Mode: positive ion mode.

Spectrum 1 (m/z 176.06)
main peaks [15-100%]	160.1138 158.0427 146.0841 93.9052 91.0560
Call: Reads as inorganic or metal-containing ion. This scan alone may not settle the call. It comes off at 12.8 min.

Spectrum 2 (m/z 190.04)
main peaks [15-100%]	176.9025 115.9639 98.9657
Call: Reads as inorganic or metal-containing ion. This scan alone may not settle the call. It comes off at 12.8 min.

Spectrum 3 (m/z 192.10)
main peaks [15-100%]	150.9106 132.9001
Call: Reads as inorganic or metal-containing ion. It comes off at 12.8 min.

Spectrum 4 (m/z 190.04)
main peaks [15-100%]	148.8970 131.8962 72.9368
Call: Reads as inorganic or metal-containing ion. This scan alone may not settle the call. It comes off at 12.8 min.

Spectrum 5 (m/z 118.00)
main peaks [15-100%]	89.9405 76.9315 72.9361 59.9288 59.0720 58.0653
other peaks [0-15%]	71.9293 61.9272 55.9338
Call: Reads as inorganic or metal-containing ion. This scan alone may not settle the call. It comes off at 12.8 min.

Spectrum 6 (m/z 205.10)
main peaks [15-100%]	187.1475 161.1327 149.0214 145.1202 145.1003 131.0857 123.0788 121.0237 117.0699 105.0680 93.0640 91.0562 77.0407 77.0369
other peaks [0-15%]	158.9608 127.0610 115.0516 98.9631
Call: Small ions: 131.0857 C10H11+, 117.0699 C9H9+. Formula: undetermined. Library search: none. It comes off at 12.8 min.

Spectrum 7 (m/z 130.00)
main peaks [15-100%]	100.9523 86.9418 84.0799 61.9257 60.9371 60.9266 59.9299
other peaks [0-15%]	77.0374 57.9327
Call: Reads as inorganic or metal-containing ion. It comes off at 12.9 min.

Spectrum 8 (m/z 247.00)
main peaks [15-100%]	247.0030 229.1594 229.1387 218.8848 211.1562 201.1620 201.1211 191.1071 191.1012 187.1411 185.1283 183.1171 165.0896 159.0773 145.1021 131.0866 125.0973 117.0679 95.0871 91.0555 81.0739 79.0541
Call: Small ions: 79.0541 C6H7+. Formula: undetermined. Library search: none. It comes off at 12.9 min.

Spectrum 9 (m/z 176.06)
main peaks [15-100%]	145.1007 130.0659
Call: Reads as inorganic or metal-containing ion. This scan alone may not settle the call. It comes off at 12.9 min.

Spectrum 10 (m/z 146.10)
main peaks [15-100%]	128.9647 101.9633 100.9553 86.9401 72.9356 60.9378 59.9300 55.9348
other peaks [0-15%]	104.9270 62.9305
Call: Reads as inorganic or metal-containing ion. It comes off at 12.9 min.

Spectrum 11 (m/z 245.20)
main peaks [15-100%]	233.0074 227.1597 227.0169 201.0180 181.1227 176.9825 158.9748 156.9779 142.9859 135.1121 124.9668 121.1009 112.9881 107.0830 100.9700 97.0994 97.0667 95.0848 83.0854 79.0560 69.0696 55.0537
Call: Reads as inorganic or metal-containing ion. This scan alone may not settle the call. It comes off at 12.9 min.

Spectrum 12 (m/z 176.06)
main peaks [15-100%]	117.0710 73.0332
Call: Reads as inorganic or metal-containing ion. This scan alone may not settle the call. It comes off at 12.9 min.

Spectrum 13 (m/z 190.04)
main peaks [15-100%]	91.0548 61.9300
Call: Reads as inorganic or metal-containing ion. This scan alone may not settle the call. It comes off at 12.9 min.

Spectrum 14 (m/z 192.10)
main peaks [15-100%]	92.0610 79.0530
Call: Reads as inorganic or metal-containing ion. This scan alone may not settle the call. It comes off at 12.9 min.

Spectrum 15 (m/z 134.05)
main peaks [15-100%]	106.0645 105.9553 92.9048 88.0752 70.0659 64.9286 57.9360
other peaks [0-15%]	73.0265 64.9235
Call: Reads as inorganic or metal-containing ion. This scan alone may not settle the call. It comes off at 13.0 min.

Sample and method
Source: Mus musculus
Mass spectrometer: ABI Sciex 5600 TripleTOF
Study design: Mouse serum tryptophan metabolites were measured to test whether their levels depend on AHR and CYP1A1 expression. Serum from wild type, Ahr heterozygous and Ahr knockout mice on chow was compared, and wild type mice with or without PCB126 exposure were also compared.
Genotype: wild type
Material: serum
Treatment: none (chow diet)
Run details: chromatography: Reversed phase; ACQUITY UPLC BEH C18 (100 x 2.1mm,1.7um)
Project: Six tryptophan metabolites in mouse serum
